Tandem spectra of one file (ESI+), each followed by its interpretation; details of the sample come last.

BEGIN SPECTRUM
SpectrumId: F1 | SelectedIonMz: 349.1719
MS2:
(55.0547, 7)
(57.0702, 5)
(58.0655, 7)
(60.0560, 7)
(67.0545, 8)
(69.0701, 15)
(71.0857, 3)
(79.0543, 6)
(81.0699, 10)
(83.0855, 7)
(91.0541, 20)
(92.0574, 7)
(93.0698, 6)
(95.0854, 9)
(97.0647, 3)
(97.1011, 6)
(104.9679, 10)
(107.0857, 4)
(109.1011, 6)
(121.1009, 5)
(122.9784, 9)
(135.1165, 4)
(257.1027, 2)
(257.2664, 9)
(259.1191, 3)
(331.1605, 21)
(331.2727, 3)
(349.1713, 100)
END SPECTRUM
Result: Precursor loses H2O to 331.1605. Small ions: 135.1165 C10H15+, 121.1009 C9H13+, 109.1011 C8H13+, 107.0857 C8H11+, 97.1011 C7H13+, 97.0647 C6H9O+, 95.0854 C7H11+, 93.0698 C7H9+, 91.0541 C7H7+, 83.0855 C6H11+, 81.0699 C6H9+, 79.0543 C6H7+, 71.0857 C5H11+, 69.0701 C5H9+, 67.0545 C5H7+, 58.0655 C3H8N+, 57.0702 C4H9+. Commonly read as 91.0541 (benzyl or tropylium), though other structures fit. Observed at 318 s.

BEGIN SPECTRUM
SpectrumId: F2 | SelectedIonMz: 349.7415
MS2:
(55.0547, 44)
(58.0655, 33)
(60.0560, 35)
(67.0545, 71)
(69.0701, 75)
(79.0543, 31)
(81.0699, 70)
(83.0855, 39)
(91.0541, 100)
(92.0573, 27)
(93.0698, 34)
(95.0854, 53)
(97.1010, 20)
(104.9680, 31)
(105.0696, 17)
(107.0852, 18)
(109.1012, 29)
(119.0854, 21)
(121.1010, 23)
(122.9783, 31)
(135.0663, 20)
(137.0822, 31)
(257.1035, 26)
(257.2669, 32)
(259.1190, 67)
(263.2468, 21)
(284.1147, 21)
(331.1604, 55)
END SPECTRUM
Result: Small ions: 137.0822 C6H9N4+, 135.0663 C6H7N4+, 121.1010 C9H13+, 119.0854 C9H11+, 109.1012 C8H13+, 107.0852 C8H11+, 105.0696 C8H9+, 97.1010 C7H13+, 95.0854 C7H11+, 93.0698 C7H9+, 91.0541 C7H7+, 83.0855 C6H11+, 81.0699 C6H9+, 79.0543 C6H7+, 69.0701 C5H9+, 67.0545 C5H7+, 58.0655 C3H8N+. Commonly read as 91.0541 (benzyl or tropylium), though other structures fit. Observed at 318 s.

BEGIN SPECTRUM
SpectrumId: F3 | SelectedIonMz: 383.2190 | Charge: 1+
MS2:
(79.0543, 3)
(81.0699, 2)
(91.0541, 2)
(95.0854, 2)
(105.0699, 2)
(127.0612, 2)
(131.0854, 2)
(145.1010, 2)
(205.0835, 2)
(257.1145, 16) C14H18NaO3+
(287.1617, 2)
(291.2100, 2)
(347.1977, 22)
(365.2083, 85) C22H30NaO3+
(383.2190, 100) C22H32NaO4+ (precursor)
END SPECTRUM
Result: Tentatively Iloprost, CC#CCC(C)C(O)C=CC1C(O)CC2CC(=CCCCC(=O)O)CC21 (C22H32O4, [M+Na]+). Observed at 319 s.
Structure candidates for C22H32O4 [M+Na]+, most likely first: Iloprost, CC#CCC(C)C(O)C=CC1C(O)CC2CC(=CCCCC(=O)O)CC21, p=0.66; O=C(O)CCCC=C1CC2CC(O)C(C#CC(O)C3CCCCC3)C2C1, p=0.11; CC#CCC(C)CC=C(O)C1C(O)CC2C=C(CCCCC(=O)O)CC21, p=0.04; O=C(O)CCCC=C1CC2C1CCC(O)C2C#CCC1(O)CCCCC1, p=0.04; other, p=0.15

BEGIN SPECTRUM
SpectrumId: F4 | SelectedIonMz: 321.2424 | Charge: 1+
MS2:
(60.0561, 5)
(67.0544, 5) C5H7+
(69.0702, 4) C5H9+
(79.0543, 5) C6H7+
(81.0700, 8) C6H9+
(83.0857, 4)
(91.0542, 4)
(93.0697, 6) C7H9+
(95.0854, 9) C7H11+
(105.0698, 4)
(107.0855, 14) C8H11+
(109.1010, 5) C8H13+
(119.0851, 5) C9H11+
(121.1011, 6) C9H13+
(133.1009, 4)
(135.0801, 4) C9H11O+
(135.1168, 4)
(145.1016, 4)
(149.0962, 5) C10H13O+
(151.1116, 4)
(163.1479, 3)
(177.1273, 3)
(179.1428, 7) C12H19O+
(191.1429, 8) C13H19O+
(275.2368, 17) C19H31O+
(285.2210, 5) C20H29O+
(303.2315, 100) C20H31O2+
(321.2417, 15) C20H33O3+ (precursor)
END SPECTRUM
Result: [M+H]+ of C20H32O3; a weak lead is 12,15-Epoxy-13,14-dimethyloctadeca-12,14,16-trienoic acid, CC=Cc1oc(CCCCCCCCCCC(=O)O)c(C)c1C or something close to it. Observed at 320 s.
Structure candidates for C20H32O3 [M+H]+, most likely first: 12,15-Epoxy-13,14-dimethyloctadeca-12,14,16-trienoic acid, CC=Cc1oc(CCCCCCCCCCC(=O)O)c(C)c1C, p=0.56; 6-Oxocativic acid, CC1=CC(=O)C2C(C)(C)CCCC2(C)C1CCC(C)CC(=O)O, p=0.06; other, p=0.38

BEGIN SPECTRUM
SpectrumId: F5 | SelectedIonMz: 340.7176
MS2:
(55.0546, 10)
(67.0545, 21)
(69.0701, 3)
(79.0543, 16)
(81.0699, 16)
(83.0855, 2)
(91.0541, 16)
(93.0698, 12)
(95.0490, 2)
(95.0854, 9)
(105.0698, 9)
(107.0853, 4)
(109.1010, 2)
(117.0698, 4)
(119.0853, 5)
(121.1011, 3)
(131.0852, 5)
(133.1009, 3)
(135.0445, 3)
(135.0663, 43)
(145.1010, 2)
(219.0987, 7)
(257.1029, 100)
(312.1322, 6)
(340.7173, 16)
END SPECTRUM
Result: Small ions: 135.0663 C6H7N4+, 131.0852 C10H11+, 119.0853 C9H11+, 105.0698 C8H9+, 95.0854 C7H11+, 93.0698 C7H9+, 91.0541 C7H7+, 81.0699 C6H9+, 79.0543 C6H7+, 67.0545 C5H7+, 55.0546 C4H7+. Commonly read as 91.0541 (benzyl or tropylium), though other structures fit. Observed at 321 s.

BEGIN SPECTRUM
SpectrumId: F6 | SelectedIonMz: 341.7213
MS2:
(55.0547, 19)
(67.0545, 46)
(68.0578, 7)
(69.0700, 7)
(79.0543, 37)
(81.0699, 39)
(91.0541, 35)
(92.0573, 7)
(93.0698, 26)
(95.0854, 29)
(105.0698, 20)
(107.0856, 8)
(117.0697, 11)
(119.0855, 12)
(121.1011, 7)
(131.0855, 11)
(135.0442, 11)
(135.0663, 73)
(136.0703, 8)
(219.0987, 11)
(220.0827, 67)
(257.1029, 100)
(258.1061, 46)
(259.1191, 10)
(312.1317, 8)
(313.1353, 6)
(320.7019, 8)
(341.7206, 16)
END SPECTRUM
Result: Small ions: 135.0663 C6H7N4+, 131.0855 C10H11+, 121.1011 C9H13+, 119.0855 C9H11+, 117.0697 C9H9+, 107.0856 C8H11+, 105.0698 C8H9+, 95.0854 C7H11+, 93.0698 C7H9+, 91.0541 C7H7+, 81.0699 C6H9+, 79.0543 C6H7+, 69.0700 C5H9+, 67.0545 C5H7+. Commonly read as 91.0541 (benzyl or tropylium), though other structures fit. Observed at 323 s.

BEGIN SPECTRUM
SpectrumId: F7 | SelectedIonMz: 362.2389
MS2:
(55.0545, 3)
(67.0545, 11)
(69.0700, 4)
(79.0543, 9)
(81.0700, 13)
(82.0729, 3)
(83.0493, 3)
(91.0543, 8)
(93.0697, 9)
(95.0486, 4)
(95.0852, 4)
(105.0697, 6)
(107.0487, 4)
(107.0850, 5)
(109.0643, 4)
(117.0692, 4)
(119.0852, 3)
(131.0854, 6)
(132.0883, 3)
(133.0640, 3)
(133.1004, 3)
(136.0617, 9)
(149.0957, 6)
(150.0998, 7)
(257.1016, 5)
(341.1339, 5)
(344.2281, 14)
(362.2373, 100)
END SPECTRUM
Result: Candidate ion formulas, none certain: C15H32N5O5+ (91% of fragment height). If right, neutral C15H31N5O5, [M+H]+. Assuming C15H32N5O5+: main product ions: 344.2281 C15H30N5O4+, 149.0957 C10H13O+, 136.0617 C5H6N5+, 133.1004 C10H13+, 133.0640 C9H9O+, 131.0854 C10H11+, 119.0852 C9H11+, 117.0692 C9H9+, 109.0643 C7H9O+, 107.0850 C8H11+, 107.0487 C7H7O+, 105.0697 C8H9+, 95.0852 C7H11+, 95.0486 C6H7O+, 93.0697 C7H9+, 91.0543 C7H7+, 83.0493 C5H7O+, 81.0700 C6H9+, 79.0543 C6H7+, 69.0700 C5H9+, 67.0545 C5H7+, 55.0545 C4H7+. Precursor loses H2O to 344.2281. Observed at 324 s.

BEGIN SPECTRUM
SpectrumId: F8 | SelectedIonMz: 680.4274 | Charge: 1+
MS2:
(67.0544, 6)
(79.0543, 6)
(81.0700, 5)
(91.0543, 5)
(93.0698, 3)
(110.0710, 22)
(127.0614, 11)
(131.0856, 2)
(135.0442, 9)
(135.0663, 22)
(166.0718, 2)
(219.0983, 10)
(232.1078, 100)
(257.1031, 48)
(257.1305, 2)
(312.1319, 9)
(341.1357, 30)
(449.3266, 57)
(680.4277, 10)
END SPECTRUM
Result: Small ions: 135.0663 C6H7N4+, 110.0710 C5H8N3+, 79.0543 C6H7+, 67.0544 C5H7+. Commonly read as 110.0710 (histidine immonium), though other structures fit. Observed at 324 s.

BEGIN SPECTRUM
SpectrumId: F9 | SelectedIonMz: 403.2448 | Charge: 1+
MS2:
(55.0547, 17) C4H7+
(67.0545, 16) C5H7+
(69.0701, 21) C5H9+
(79.0543, 7) C6H7+
(81.0699, 24) C6H9+
(83.0857, 14) C6H11+
(91.0537, 5) C7H7+
(93.0698, 8) C7H9+
(95.0854, 29) C7H11+
(97.0648, 3) C6H9O+
(97.1011, 8) C7H13+
(104.9679, 23)
(105.0699, 4) C8H9+
(107.0855, 9) C8H11+
(109.1010, 13) C8H13+
(119.0851, 6) C9H11+
(121.1009, 7) C9H13+
(122.9785, 20)
(123.1163, 3) C9H15+
(131.0858, 2) C10H11+
(133.1012, 4) C10H13+
(135.1166, 3) C10H15+
(147.1171, 2) C11H15+
(209.1148, 8) C10H18NaO3+
(219.0990, 10) C11H16NaO3+
(385.2082, 33)
(385.2390, 8)
(403.2436, 100) C22H36NaO5+ (precursor)
END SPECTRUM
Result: Ion C22H36NaO5+, likely [M+Na]+ of C22H36O5; structure open. Observed at 324 s.

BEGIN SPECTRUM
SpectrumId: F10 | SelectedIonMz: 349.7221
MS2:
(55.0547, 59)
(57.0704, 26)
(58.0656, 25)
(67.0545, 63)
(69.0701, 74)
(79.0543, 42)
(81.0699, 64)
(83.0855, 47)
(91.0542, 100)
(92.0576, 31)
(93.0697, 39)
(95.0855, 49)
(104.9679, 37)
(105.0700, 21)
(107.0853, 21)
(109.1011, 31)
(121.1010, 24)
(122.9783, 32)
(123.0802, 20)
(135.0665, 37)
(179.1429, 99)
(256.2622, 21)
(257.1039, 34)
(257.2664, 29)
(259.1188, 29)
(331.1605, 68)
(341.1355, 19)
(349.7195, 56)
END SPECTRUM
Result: Small ions: 135.0665 C6H7N4+, 123.0802 C8H11O+, 121.1010 C9H13+, 109.1011 C8H13+, 107.0853 C8H11+, 105.0700 C8H9+, 95.0855 C7H11+, 93.0697 C7H9+, 91.0542 C7H7+, 83.0855 C6H11+, 81.0699 C6H9+, 79.0543 C6H7+, 69.0701 C5H9+, 67.0545 C5H7+. Commonly read as 91.0542 (benzyl or tropylium), though other structures fit. Observed at 325 s.

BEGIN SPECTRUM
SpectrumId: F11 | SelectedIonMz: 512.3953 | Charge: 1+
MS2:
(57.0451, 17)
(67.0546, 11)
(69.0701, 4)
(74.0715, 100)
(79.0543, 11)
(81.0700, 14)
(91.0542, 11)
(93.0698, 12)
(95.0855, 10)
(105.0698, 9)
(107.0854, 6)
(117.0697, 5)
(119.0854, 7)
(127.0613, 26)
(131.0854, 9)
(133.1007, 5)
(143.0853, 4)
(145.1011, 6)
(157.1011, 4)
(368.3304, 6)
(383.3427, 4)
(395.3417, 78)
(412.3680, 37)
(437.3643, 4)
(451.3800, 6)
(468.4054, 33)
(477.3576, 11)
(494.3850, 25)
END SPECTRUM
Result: Candidate ion formulas, none certain: C30H50N5O2+ (100% of fragment height). Precursor loses H2O to 494.3850, H2O + NH3 to 477.3576, CO2 to 468.4054. Small ions: 145.1011 C11H13+, 133.1007 C10H13+, 131.0854 C10H11+, 119.0854 C9H11+, 117.0697 C9H9+, 107.0854 C8H11+, 105.0698 C8H9+, 95.0855 C7H11+, 93.0698 C7H9+, 91.0542 C7H7+, 81.0700 C6H9+, 79.0543 C6H7+, 74.0715 C2H8N3+, 67.0546 C5H7+, 57.0451 C2H5N2+. Observed at 326 s.

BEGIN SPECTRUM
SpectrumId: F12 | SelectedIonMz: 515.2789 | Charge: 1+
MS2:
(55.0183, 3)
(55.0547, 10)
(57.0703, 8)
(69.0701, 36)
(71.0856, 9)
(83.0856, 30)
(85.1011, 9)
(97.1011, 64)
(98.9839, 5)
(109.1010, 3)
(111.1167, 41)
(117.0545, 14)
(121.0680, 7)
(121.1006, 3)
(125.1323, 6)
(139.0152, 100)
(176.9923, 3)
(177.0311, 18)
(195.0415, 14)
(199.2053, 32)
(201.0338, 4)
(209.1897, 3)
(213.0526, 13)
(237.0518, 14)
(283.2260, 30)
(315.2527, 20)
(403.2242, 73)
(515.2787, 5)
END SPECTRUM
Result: Small ions: 125.1323 C9H17+, 117.0545 C5H9O3+, 111.1167 C8H15+, 97.1011 C7H13+, 85.1011 C6H13+, 83.0856 C6H11+, 71.0856 C5H11+, 69.0701 C5H9+, 57.0703 C4H9+. Observed at 327 s.

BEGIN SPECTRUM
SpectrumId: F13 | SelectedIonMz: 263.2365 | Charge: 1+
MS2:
(55.0546, 15) C4H7+
(67.0545, 47) C5H7+
(69.0701, 34) C5H9+
(71.0857, 33) C5H11+
(79.0543, 19) C6H7+
(81.0699, 65) C6H9+
(83.0856, 16) C6H11+
(91.0540, 15) C7H7+
(93.0698, 37) C7H9+
(95.0854, 63) C7H11+
(99.0803, 21) C6H11O+
(105.0697, 15) C8H9+
(107.0854, 26) C8H11+
(109.1010, 32) C8H13+
(111.0802, 14) C7H11O+
(119.0853, 22) C9H11+
(121.1010, 26) C9H13+
(123.1167, 16) C9H15+
(133.1010, 26) C10H13+
(135.1167, 17) C10H15+
(147.1166, 27) C11H15+
(149.1322, 28) C11H17+
(161.1324, 17) C12H17+
(163.1477, 17) C12H19+
(165.1271, 18) C11H17O+
(175.1478, 20) C13H19+
(245.2260, 47) C18H29+
(263.2365, 100) C18H31O+ (precursor)
END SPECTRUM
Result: Composition C18H31O+; not identified further. Likely class: Fatty Acyls. Observed at 330 s.

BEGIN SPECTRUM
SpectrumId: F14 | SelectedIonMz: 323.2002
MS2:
(57.0339, 15) C3H5O+
(81.0699, 16) C6H9+
(91.0543, 11) C7H7+
(95.0855, 11) C7H11+
(105.0699, 11) C8H9+
(107.0855, 11) C8H11+
(117.0697, 10) C9H9+
(119.0856, 10) C9H11+
(131.0855, 11) C10H11+
(143.0853, 13) C11H11+
(157.1004, 11) C12H13+
(167.0855, 16) C13H11+
(169.1007, 11) C13H13+
(181.1008, 13) C14H13+
(185.0957, 10) C13H13O+
(195.1169, 18) C15H15+
(207.1168, 12) C16H15+
(209.1323, 22) C16H17+
(221.1323, 15) C17H17+
(249.1637, 10) C19H21+
(251.1434, 14) C18H19O+
(263.1788, 15) C20H23+
(267.1739, 19) C19H23O+
(287.1779, 17)
(305.1890, 22) C22H25O+
(305.2096, 10)
(305.2389, 39)
(323.1986, 100) C22H27O2+ (precursor)
END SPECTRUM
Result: Composition C22H27O2+; not identified further. Observed at 331 s.

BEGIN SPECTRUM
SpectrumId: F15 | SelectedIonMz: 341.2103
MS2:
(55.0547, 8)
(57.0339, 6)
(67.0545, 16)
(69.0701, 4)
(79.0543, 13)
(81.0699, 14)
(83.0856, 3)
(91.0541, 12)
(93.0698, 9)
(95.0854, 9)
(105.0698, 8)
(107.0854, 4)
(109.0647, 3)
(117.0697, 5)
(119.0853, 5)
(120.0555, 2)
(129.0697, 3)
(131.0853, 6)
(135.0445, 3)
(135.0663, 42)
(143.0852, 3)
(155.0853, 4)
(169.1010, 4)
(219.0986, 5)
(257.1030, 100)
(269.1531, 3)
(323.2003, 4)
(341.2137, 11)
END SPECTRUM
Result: Composition C22H29O3+; not identified further. Observed at 331 s.

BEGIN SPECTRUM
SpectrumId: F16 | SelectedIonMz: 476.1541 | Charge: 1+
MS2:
(131.0501, 1)
(135.0438, 8) C8H7O2+
(161.0591, 2) C10H9O2+
(202.0868, 1)
(211.0984, 1)
(225.1134, 1)
(237.0775, 1)
(239.0924, 2) C13H11N4O+
(267.0873, 5) C14H11N4O2+
(269.1030, 19) C14H13N4O2+
(270.1065, 4)
(272.1037, 1)
(282.1344, 3) C15H16N5O+
(296.1137, 6) C15H14N5O2+
(310.1306, 2)
(323.0774, 1)
(324.1081, 3) C16H14N5O3+
(354.1191, 46) C17H16N5O4+
(391.1393, 2) C21H19N4O4+
(392.1425, 10)
(476.1565, 100) C24H22N5O6+ (precursor)
END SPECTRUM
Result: [M+H]+ of C24H21N5O6; a weak lead is clathridine B, CN1C(=O)NC(=Nc2nc(Cc3ccc4c(c3)OCO4)c(Cc3ccc4c(c3)OCO4)n2C)C1=O or something close to it. Observed at 339 s.
Structure candidates for C24H21N5O6 [M+H]+, most likely first: clathridine B, CN1C(=O)NC(=Nc2nc(Cc3ccc4c(c3)OCO4)c(Cc3ccc4c(c3)OCO4)n2C)C1=O, p=0.33; CN1C(=O)C(=Nc2nc(Cc3ccc4c(c3)OCO4)c(-c3ccc4c(c3)OCO4)n2C)N(C)C1=O (in silico), p=0.03; other, p=0.64

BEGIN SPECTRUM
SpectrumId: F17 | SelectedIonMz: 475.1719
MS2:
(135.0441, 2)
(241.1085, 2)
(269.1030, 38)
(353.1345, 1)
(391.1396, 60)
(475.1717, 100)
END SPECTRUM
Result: Ion formula probably C26H28NaO7+. Another ion of the same compound would help confirm this. Observed at 339 s.

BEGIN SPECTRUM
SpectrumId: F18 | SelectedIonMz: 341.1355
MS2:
(55.0547, 2)
(67.0545, 4) C5H7+
(69.0701, 2)
(79.0543, 3) C6H7+
(81.0699, 3) C6H9+
(91.0541, 3)
(93.0698, 2)
(95.0854, 3)
(105.0697, 2)
(135.0447, 2)
(135.0662, 29) C6H7N4+
(219.0983, 4) C9H11N6O+
(257.1029, 75) C13H13N4O2+
(341.1353, 100) C16H17N6O3+ (precursor)
END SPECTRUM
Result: Ion C16H17N6O3+, likely [M+H]+ of C16H16N6O3; structure open. Observed at 340 s.
Structure candidates for C16H16N6O3 [M+H]+, most likely first: clathridimine, CN1C(=N)NC(=Nc2nc(Cc3ccc4c(c3)OCO4)cn2C)C1=O, p=0.25; Cc1noc(CNc2ncc(Cc3ccc4c(c3)OCO4)c(N)n2)n1 (in silico), p=0.05; other, p=0.70

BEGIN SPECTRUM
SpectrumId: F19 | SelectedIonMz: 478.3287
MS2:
(60.0812, 5) C3H10N+
(86.0964, 12) C5H12N+
(104.1068, 100) C5H14NO+
(116.1068, 6) C6H14NO+
(124.9998, 7) C2H6O4P+
(184.0730, 16) C5H15NO4P+
(355.1218, 2)
(356.1243, 4)
(478.3284, 13) C24H49NO6P+ (precursor)
END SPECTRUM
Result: Likely the lipid LPC O-16:2 (C24H48NO6P, [M+H]+). Observed at 340 s.

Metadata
Source given for the study: environmental samples
Acquired on: Q Exactive
Preparation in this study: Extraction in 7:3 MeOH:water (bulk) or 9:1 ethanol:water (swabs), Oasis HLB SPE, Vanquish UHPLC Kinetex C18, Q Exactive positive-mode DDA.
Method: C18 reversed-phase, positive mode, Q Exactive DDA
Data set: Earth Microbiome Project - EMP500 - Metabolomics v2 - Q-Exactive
